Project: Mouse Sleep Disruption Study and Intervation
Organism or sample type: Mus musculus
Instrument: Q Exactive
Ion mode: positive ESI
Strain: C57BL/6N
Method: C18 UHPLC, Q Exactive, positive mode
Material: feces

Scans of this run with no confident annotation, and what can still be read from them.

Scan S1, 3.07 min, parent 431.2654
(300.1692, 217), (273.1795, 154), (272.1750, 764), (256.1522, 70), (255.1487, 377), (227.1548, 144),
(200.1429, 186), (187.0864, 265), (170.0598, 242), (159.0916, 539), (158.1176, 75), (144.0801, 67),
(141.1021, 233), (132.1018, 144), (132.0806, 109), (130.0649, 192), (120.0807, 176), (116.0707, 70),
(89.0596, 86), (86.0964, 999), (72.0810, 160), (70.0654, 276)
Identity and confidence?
Tentatively CCC(C)C(NC(=O)C(N)Cc1c[nH]c2ccccc12)C(=O)NC(CC(C)C)C(=O)O or a related isomer (C23H34N4O4, [M+H]+).
Fragment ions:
300.1692: C17H22N3O2+
272.1750: C16H22N3O+
255.1487: C16H19N2O+
227.1548: C15H19N2+
200.1429: C14H18N+
187.0864: C11H11N2O+
170.0598: C11H8NO+
159.0916: C10H11N2+
158.1176: C8H16NO2+
144.0801: C10H10N+
141.1021: C7H13N2O+
132.1018: C6H14NO2+
132.0806: C9H10N+
130.0649: C9H8N+
116.0707: C5H10NO2+
86.0964: C5H12N+
72.0810: C4H10N+
70.0654: C4H8N+
Ranked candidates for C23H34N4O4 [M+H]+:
CCC(C)C(NC(=O)C(N)Cc1c[nH]c2ccccc12)C(=O)NC(CC(C)C)C(=O)O 0.13
CCC(C)C(NC(=O)C(CC(C)C)NC(=O)C(N)Cc1c[nH]c2ccccc12)C(=O)O 0.11
CCC(C)C(NC(=O)C(NC(=O)C(N)Cc1c[nH]c2ccccc12)C(C)CC)C(=O)O 0.09
CC(C)CC(NC(=O)C(CC(C)C)NC(=O)C(N)Cc1c[nH]c2ccccc12)C(=O)O 0.09
not listed 0.58

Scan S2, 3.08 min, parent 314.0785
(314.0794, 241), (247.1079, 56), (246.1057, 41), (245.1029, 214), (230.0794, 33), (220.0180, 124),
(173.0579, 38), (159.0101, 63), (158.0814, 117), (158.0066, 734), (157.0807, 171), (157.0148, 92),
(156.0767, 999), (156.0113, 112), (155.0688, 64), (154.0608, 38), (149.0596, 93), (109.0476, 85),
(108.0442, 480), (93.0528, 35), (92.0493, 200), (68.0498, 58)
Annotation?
Small ions: 158.0814 C7H12NO3+, 108.0442 C6H6NO+, 92.0493 C6H6N+, 68.0498 C4H6N+. Formula: undetermined. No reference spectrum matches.

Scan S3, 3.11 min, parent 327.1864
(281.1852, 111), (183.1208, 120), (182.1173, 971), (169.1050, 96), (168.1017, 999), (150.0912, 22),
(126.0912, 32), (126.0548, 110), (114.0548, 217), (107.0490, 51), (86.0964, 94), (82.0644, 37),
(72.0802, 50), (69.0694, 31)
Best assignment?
Small ions: 126.0548 C6H8NO2+, 114.0548 C5H8NO2+, 107.0490 C7H7O+, 86.0964 C5H12N+, 72.0802 C4H10N+. Formula: undetermined. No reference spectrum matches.

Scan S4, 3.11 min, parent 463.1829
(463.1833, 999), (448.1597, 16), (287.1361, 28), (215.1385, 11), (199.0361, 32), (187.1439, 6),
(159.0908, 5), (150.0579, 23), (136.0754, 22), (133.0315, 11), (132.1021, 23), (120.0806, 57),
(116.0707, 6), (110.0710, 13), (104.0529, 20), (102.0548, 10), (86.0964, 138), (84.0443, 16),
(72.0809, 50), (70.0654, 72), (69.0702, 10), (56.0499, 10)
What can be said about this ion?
[M+Na]+ of C24H28N2O6; best candidate, uncertain: Diferuloyl putrescine, COc1cc(C=CC(=O)NCCCCNC(=O)C=Cc2ccc(O)c(OC)c2)ccc1O. Likely class: Cinnamic acids and derivatives.
Fragment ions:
463.1833: C24H28N2NaO6+ precursor
448.1597: C23H25N2NaO6+•
287.1361: C14H20N2NaO3+
215.1385: C10H19N2O3+
199.0361: C10H8NaO3+
187.1439: C9H19N2O2+
132.1021: C6H14NO2+
116.0707: C5H10NO2+
102.0548: C4H8NO2+
86.0964: C5H12N+
84.0443: C4H6NO+
72.0809: C4H10N+
70.0654: C4H8N+
69.0702: C5H9+
56.0499: C3H6N+
Ranked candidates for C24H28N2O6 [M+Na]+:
Diferuloyl putrescine, COc1cc(C=CC(=O)NCCCCNC(=O)C=Cc2ccc(O)c(OC)c2)ccc1O 0.64
COc1ccc(C=CC(=O)NCCCCNC(=O)C=Cc2ccc(OC)c(O)c2)cc1O 0.05
not listed 0.31

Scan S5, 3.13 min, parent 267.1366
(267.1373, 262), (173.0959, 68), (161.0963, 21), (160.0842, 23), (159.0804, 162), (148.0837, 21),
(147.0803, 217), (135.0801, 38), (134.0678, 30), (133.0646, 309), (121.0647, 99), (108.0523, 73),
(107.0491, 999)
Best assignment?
C18H19O2+; most likely C18H18O2 as [M+H]+. No structure assigned.
Fragment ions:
267.1373: C18H19O2+ precursor
173.0959: C12H13O+
159.0804: C11H11O+
147.0803: C10H11O+
133.0646: C9H9O+
121.0647: C8H9O+
107.0491: C7H7O+
Ranked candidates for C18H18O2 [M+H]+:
4b,5,6,10b,11,12-hexahydrochrysene-2,8-diol, Oc1ccc2c(c1)CCC1c3ccc(O)cc3CCC21 0.08
Oc1ccc2c(c1)CCC1(C2)Cc2ccc(O)cc2C1 0.05
Oc1ccc2c(c1)CC1(CC2)Cc2ccc(O)cc2C1 0.04
not listed 0.83

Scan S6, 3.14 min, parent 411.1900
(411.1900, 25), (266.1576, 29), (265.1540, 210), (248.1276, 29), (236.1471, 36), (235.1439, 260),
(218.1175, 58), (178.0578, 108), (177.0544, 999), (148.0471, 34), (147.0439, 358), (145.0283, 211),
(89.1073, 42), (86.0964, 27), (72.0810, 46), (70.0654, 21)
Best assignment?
Likely COc1cc(C=CC(=O)NCCCCNC(=O)C=Cc2ccc(O)cc2)ccc1O (C23H26N2O5, [M+H]+).
Fragment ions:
411.1900: C23H27N2O5+ precursor
265.1540: C14H21N2O3+
235.1439: C13H19N2O2+
218.1175: C13H16NO2+
177.0544: C10H9O3+ feruloyl acylium
147.0439: C9H7O2+ coumaroyl acylium
145.0283: C9H5O2+
89.1073: C4H13N2+
72.0810: C4H10N+
Ranked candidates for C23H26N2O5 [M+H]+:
COc1cc(C=CC(=O)NCCCCNC(=O)C=Cc2ccc(O)cc2)ccc1O 0.72
Coumaroyl feruloylputrescine, COc1cc(C=CC(=O)N(CCCCN)C(=O)C=Cc2ccc(O)cc2)ccc1O 0.04
not listed 0.24

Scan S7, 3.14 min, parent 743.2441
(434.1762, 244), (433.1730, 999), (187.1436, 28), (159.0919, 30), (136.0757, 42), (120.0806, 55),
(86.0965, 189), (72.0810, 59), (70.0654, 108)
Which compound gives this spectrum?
Small ions: 86.0965 C5H12N+, 72.0810 C4H10N+, 70.0654 C4H8N+. Ranked ion formulas (unconfirmed): C27H43N4O20+ 0.38. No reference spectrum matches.

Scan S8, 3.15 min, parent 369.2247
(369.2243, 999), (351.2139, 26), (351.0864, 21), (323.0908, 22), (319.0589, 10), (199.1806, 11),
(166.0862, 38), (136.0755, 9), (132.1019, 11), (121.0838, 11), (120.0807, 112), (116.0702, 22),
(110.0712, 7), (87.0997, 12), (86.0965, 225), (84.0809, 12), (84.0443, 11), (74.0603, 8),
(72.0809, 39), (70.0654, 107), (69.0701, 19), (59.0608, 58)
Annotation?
Losses from the precursor: H2O to 351.2139. Small ions: 132.1019 C6H14NO2+, 116.0702 C5H10NO2+, 86.0965 C5H12N+, 84.0809 C5H10N+, 84.0443 C4H6NO+, 72.0809 C4H10N+, 70.0654 C4H8N+, 69.0701 C5H9+, 59.0608 C2H7N2+. Ranked ion formulas (unconfirmed): C16H29N6O4+ 0.48. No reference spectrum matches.

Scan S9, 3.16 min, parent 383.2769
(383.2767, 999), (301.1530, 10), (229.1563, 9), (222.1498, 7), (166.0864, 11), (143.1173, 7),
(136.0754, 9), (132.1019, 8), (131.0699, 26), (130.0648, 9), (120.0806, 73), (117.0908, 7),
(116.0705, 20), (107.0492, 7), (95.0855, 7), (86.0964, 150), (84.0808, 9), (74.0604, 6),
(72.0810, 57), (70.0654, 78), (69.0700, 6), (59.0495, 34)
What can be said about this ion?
Small ions: 132.1019 C6H14NO2+, 130.0648 C9H8N+, 116.0705 C5H10NO2+, 86.0964 C5H12N+, 84.0808 C5H10N+, 72.0810 C4H10N+, 70.0654 C4H8N+, 59.0495 C3H7O+. Formula: undetermined. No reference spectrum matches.

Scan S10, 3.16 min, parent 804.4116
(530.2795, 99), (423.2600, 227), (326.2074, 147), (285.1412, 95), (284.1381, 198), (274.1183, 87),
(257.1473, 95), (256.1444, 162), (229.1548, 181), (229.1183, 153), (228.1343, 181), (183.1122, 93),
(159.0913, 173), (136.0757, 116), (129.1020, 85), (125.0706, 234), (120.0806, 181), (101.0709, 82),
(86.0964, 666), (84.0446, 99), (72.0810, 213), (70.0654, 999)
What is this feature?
Best ion formula, uncertain: C38H58N7O12+. Another ion of the same compound would help confirm this.
Fragment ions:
284.1381: C16H18N3O2+
274.1183: C14H16N3O3+
256.1444: C15H18N3O+
229.1548: C11H21N2O3+
228.1343: C10H18N3O3+
183.1122: C9H15N2O2+
159.0913: C10H11N2+
125.0706: C6H9N2O+
101.0709: C4H9N2O+
86.0964: C5H12N+
84.0446: C4H6NO+
72.0810: C4H10N+
70.0654: C4H8N+

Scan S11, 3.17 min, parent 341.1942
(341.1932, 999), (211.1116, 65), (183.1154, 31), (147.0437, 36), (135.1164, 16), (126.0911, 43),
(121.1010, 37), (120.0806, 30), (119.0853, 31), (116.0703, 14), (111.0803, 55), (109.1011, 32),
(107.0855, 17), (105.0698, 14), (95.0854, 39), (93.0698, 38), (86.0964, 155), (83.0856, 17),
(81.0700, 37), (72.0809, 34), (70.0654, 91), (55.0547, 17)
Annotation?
Small ions: 135.1164 C10H15+, 126.0911 C7H12NO+, 121.1010 C9H13+, 119.0853 C9H11+, 116.0703 C5H10NO2+, 111.0803 C7H11O+, 109.1011 C8H13+, 107.0855 C8H11+, 105.0698 C8H9+, 95.0854 C7H11+, 93.0698 C7H9+, 86.0964 C5H12N+, 83.0856 C6H11+, 81.0700 C6H9+, 72.0809 C4H10N+, 70.0654 C4H8N+, 55.0547 C4H7+. Formula: undetermined. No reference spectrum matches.

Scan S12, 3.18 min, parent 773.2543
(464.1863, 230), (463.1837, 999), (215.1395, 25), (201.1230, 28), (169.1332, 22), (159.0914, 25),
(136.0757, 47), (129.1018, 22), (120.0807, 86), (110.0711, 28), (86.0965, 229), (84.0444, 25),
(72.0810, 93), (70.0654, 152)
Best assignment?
Small ions: 86.0965 C5H12N+, 72.0810 C4H10N+, 70.0654 C4H8N+. Formula: undetermined. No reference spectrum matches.

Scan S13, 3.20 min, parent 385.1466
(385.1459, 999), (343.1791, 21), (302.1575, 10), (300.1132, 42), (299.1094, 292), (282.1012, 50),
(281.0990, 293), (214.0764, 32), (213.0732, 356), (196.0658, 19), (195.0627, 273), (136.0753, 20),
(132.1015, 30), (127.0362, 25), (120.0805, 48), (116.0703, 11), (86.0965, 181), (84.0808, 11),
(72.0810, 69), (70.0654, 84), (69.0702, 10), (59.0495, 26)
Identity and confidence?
Small ions: 86.0965 C5H12N+, 72.0810 C4H10N+, 70.0654 C4H8N+, 59.0495 C3H7O+. Formula: undetermined. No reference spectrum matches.

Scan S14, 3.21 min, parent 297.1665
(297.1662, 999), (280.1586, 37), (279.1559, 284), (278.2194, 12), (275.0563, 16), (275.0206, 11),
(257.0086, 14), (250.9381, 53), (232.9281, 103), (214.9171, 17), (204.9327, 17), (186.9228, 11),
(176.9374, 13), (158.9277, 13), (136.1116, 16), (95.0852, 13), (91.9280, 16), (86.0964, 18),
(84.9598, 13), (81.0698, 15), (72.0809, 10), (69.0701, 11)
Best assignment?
C14H26NaO5+; most likely C14H26O5 as [M+Na]+. No structure assigned.
Fragment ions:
297.1662: C14H26NaO5+ precursor
279.1559: C14H24NaO4+
95.0852: C7H11+
81.0698: C6H9+
Ranked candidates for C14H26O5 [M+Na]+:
5-hydroxytetradecanedioic acid, O=C(O)CCCCCCCCC(O)CCCC(=O)O 0.05
7-hydroxytetradecanedioic acid, O=C(O)CCCCCCC(O)CCCCCC(=O)O 0.04
3-hydroxytetradecanedioic acid, O=C(O)CCCCCCCCCCC(O)CC(=O)O 0.04
not listed 0.87

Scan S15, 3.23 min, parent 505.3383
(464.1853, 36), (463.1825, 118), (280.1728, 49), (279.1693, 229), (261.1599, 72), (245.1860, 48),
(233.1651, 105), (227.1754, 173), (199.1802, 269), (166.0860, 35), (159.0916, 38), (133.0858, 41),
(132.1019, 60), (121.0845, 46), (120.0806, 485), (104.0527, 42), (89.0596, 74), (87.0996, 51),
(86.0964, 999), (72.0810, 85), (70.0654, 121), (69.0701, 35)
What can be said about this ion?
Tentatively CC(C)CC(N)C(=O)NC(CC(C)C)C(=O)NC(CC(C)C)C(=O)NC(Cc1ccccc1)C(=O)O or a related isomer (C27H44N4O5, [M+H]+). Likely class: Polypeptides.
Fragment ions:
279.1693: C15H23N2O3+
261.1599: C15H21N2O2+
245.1860: C12H25N2O3+
233.1651: C14H21N2O+
227.1754: C12H23N2O2+
199.1802: C11H23N2O+
132.1019: C6H14NO2+
86.0964: C5H12N+
72.0810: C4H10N+
70.0654: C4H8N+
Ranked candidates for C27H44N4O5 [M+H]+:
CC(C)CC(N)C(=O)NC(CC(C)C)C(=O)NC(CC(C)C)C(=O)NC(Cc1ccccc1)C(=O)O 0.15
CCC(C)C(N)C(=O)NC(C(=O)NC(C(=O)NC(Cc1ccccc1)C(=O)O)C(C)CC)C(C)CC 0.06
not listed 0.79

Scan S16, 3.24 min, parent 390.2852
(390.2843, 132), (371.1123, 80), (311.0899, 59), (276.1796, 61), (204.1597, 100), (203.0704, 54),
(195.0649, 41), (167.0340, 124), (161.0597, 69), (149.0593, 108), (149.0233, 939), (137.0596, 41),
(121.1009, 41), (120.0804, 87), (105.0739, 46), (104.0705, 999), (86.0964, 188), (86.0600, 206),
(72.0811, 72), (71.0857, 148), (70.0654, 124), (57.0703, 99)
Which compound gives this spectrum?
Small ions: 104.0705 C4H10NO2+, 86.0964 C5H12N+, 86.0600 C4H8NO+, 72.0811 C4H10N+, 71.0857 C5H11+, 70.0654 C4H8N+, 57.0703 C4H9+. Formula: undetermined. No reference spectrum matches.

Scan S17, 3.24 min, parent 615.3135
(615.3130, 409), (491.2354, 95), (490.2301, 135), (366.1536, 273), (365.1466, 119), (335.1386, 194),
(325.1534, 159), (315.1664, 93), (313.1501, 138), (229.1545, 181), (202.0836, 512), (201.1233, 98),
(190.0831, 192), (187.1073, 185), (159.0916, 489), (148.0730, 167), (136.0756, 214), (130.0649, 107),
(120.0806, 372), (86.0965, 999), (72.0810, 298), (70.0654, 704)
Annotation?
[M+Na]+ of C33H44N4O6; best candidate, uncertain: Urobilinogen, CCC1=C(C)C(Cc2[nH]c(Cc3[nH]c(CC4NC(=O)C(C)=C4CC)c(C)c3CCC(=O)O)c(CCC(=O)O)c2C)NC1=O. Likely class: Tetrapyrroles and derivatives.
Fragment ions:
615.3130: C33H44N4NaO6+ precursor
490.2301: C26H33N3NaO5+
313.1501: C13H21N4O5+
229.1545: C11H21N2O3+
202.0836: C10H13NNaO2+
201.1233: C9H17N2O3+
190.0831: C9H13NNaO2+
187.1073: C8H15N2O3+
159.0916: C10H11N2+
148.0730: C7H11NNaO+
130.0649: C9H8N+
86.0965: C5H12N+
72.0810: C4H10N+
70.0654: C4H8N+
Ranked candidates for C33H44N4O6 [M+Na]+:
Urobilinogen, CCC1=C(C)C(Cc2[nH]c(Cc3[nH]c(CC4NC(=O)C(C)=C4CC)c(C)c3CCC(=O)O)c(CCC(=O)O)c2C)NC1=O 0.54
CCC1=C(C)C(Cc2[nH]c(Cc3[nH]c(CC4NC(=O)C(CC)=C4C)c(C)c3CCC(=O)O)c(CCC(=O)O)c2C)NC1=O 0.09
not listed 0.37

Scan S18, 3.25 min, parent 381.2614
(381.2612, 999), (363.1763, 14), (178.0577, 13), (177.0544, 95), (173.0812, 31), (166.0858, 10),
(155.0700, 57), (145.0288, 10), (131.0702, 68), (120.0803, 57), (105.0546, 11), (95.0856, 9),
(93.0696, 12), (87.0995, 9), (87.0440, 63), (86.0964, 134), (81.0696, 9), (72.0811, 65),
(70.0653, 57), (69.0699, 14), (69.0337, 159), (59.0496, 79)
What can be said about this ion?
Small ions: 155.0700 C8H11O3+, 131.0702 C6H11O3+, 105.0546 C4H9O3+, 95.0856 C7H11+, 93.0696 C7H9+, 87.0440 C4H7O2+, 86.0964 C5H12N+, 81.0696 C6H9+, 72.0811 C4H10N+, 70.0653 C4H8N+, 69.0699 C5H9+, 69.0337 C4H5O+, 59.0496 C3H7O+. Formula: undetermined. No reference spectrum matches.

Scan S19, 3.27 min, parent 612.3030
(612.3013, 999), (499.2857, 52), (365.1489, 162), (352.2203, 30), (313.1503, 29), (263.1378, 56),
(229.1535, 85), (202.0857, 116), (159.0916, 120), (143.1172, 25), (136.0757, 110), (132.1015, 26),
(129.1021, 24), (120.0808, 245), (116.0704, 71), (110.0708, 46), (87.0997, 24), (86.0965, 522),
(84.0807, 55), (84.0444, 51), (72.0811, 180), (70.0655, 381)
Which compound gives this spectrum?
Best ion formula, uncertain: C34H43N3NaO6+. Another ion of the same compound would help confirm this.
Fragment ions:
612.3013: C34H43N3NaO6+ precursor
499.2857: C33H39O4+
365.1489: C21H21N2O4+
352.2203: C16H31N3NaO4+
313.1503: C16H22N2NaO3+
263.1378: C14H19N2O3+
229.1535: C11H21N2O3+
202.0857: C12H12NO2+
159.0916: C10H11N2+
143.1172: C7H15N2O+
132.1015: C6H14NO2+
116.0704: C5H10NO2+
110.0708: C5H8N3+
86.0965: C5H12N+
84.0807: C5H10N+
84.0444: C4H6NO+
72.0811: C4H10N+
70.0655: C4H8N+

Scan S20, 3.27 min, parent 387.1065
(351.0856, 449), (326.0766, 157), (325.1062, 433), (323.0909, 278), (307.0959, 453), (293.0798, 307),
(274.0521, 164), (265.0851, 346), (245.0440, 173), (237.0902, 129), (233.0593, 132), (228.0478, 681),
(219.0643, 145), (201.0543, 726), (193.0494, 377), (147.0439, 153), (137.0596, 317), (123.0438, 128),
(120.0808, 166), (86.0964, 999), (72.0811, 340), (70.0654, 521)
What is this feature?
Losses from the precursor: 2 H2O to 351.0856, CH2O2 + H2O to 323.0909. Small ions: 86.0964 C5H12N+, 72.0811 C4H10N+, 70.0654 C4H8N+. Formula: undetermined. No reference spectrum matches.

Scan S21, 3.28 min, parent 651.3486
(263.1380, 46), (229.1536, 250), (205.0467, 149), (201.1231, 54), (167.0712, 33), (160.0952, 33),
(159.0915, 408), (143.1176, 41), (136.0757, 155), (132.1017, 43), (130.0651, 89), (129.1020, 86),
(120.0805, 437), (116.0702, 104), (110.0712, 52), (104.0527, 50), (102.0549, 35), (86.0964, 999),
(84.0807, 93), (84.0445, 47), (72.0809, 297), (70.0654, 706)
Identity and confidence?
Best ion formula, uncertain: C34H47N6O7+.
Fragment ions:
263.1380: C14H19N2O3+
229.1536: C11H21N2O3+
205.0467: C7H5N6O2+
201.1231: C9H17N2O3+
159.0915: C10H11N2+
143.1176: C7H15N2O+
132.1017: C6H14NO2+
130.0651: C9H8N+
116.0702: C5H10NO2+
110.0712: C5H8N3+
86.0964: C5H12N+
84.0807: C5H10N+
84.0445: C4H6NO+
72.0809: C4H10N+
70.0654: C4H8N+

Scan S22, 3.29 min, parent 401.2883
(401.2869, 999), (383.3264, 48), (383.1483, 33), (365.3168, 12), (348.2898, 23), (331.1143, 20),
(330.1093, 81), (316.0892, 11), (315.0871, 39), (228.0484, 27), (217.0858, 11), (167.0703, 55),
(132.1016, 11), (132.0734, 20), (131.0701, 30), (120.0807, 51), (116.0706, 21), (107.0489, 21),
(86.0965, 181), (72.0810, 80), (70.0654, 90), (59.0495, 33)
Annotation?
Small ions: 131.0701 C6H11O3+, 116.0706 C5H10NO2+, 86.0965 C5H12N+, 72.0810 C4H10N+, 70.0654 C4H8N+, 59.0495 C3H7O+. Formula: undetermined. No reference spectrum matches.
